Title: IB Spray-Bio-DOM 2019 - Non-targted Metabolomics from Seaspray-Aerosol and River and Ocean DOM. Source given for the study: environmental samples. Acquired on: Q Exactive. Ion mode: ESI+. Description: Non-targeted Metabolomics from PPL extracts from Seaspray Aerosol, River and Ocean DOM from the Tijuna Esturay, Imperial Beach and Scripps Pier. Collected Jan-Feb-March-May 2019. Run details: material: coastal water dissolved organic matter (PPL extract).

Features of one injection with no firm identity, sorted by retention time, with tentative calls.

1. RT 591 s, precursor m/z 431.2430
strong (>30%): 312.2981
medium (5-30%): 311.2946 203.1068 [C13H15O2+] 95.0857 [C7H11+] 107.0857 [C8H11+] 109.1013 [C8H13+] 81.0701 [C6H9+] 121.1013 [C9H13+] 145.1013 119.0856 [C9H11+] 159.1170 [C12H15+] 93.0701 [C7H9+] 133.1013 [C10H13+] 147.1170 [C11H15+] 105.0700 [C8H9+] 135.1169 [C10H15+] 157.1013 [C12H13+] 413.2313 [C25H33O5+ (H2O lost)] 109.0649 [C7H9O+] 149.0963 [C10H13O+] 135.0805 [C9H11O+] 171.1168 [C13H15+]
Annotation?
Ion formula C25H35O6+; adduct and structure open. (p = 1.00)

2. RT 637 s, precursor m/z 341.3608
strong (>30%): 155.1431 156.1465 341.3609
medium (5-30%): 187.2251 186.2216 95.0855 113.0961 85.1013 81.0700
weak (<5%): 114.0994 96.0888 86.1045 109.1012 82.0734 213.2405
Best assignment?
Ion formula C22H46NO+; adduct and structure open. The selected precursor is its M+1 isotope peak. (p = 0.98)

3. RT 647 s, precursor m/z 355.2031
strong (>30%): 175.0156 [C6H8O4P+] 355.2016 [C19H32O4P+ (precursor)] 229.0626 [C10H14O4P+]
medium (5-30%): 291.1958 85.1013 [C6H13+] 95.0856 [C7H11+] 109.1012 [C8H13+] 323.2206 81.0701 [C6H9+] 263.2015 121.1013 [C9H13+] 133.1011 [C10H13+]
weak (<5%): 187.0156 [C7H8O4P+] 119.0857 [C9H11+] 93.0699 [C7H9+] 337.2160 301.1562 107.0857 123.1169 135.1172 295.2046 281.1891
Annotation?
Ion C19H32O4P+, likely [M+H]+ of C19H31O4P; structure open. Likely class: Organic phosphoric acids and derivatives. (p = 0.89)

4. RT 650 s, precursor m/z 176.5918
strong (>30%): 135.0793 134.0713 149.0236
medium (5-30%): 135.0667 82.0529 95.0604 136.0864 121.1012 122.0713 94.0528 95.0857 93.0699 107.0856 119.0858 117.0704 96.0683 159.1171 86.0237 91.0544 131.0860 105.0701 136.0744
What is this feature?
Formula: undetermined. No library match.

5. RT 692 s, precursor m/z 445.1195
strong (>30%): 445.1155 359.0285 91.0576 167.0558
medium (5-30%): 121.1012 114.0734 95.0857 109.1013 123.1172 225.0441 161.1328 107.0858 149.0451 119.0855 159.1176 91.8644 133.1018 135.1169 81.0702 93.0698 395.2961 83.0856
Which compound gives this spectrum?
Small ions: 161.1328 C12H17+, 135.1169 C10H15+, 123.1172 C9H15+, 121.1012 C9H13+, 119.0855 C9H11+, 109.1013 C8H13+, 107.0858 C8H11+, 95.0857 C7H11+, 93.0698 C7H9+, 83.0856 C6H11+, 81.0702 C6H9+. Formula: undetermined. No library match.

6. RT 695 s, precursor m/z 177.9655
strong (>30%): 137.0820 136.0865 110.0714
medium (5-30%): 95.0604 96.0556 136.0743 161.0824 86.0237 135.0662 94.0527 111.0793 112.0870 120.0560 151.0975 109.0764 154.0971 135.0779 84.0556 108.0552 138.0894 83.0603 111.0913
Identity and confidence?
Formula: undetermined. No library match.

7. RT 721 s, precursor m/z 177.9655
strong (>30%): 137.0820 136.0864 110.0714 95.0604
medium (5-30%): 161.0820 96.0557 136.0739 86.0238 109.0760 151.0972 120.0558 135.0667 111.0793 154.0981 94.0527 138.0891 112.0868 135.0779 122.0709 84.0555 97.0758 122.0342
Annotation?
Formula: undetermined. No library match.

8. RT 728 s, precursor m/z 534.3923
strong (>30%): 417.3366 399.3262 449.3630 453.3099
medium (5-30%): 95.0857 [C7H11+] 81.0701 [C6H9+] 431.3533 149.1330 [C11H17+] 121.1012 [C9H13+] 109.1015 [C8H13+] 389.3408 [C26H45O2+] 135.1170 [C10H15+] 107.0858 [C8H11+] 123.1169 [C9H15+] 245.1749 [C13H25O4+] 133.1012 [C10H13+] 425.3172 [C26H46ClO2+] 131.0856 [C10H11+] 93.0701 [C7H9+] 371.3312 [C26H43O+] 97.1013 [C7H13+] 83.0857 [C6H11+]
What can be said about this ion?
Best ion formula, uncertain: C29H57ClNO5+. (p = 0.75)

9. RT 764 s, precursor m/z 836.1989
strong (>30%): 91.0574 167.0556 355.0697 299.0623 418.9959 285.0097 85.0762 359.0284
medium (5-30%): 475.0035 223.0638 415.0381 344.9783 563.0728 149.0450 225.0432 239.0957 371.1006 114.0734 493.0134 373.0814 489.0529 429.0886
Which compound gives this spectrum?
Likely siloxane background ion. (p = 0.95)

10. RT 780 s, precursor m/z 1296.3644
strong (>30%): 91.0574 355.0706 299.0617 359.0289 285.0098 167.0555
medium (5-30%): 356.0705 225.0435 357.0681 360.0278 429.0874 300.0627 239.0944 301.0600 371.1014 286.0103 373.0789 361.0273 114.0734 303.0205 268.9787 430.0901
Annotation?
Likely siloxane background ion. (p = 0.95)

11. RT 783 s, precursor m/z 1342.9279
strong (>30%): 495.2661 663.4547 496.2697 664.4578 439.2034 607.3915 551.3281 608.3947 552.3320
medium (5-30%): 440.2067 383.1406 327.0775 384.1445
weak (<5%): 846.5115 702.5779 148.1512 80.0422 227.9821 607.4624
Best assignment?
Ion formula C84H130NO8P2+; adduct and structure open. This ion alone may not settle the call. Some main peaks are unassigned, so the spectrum may be mixed.
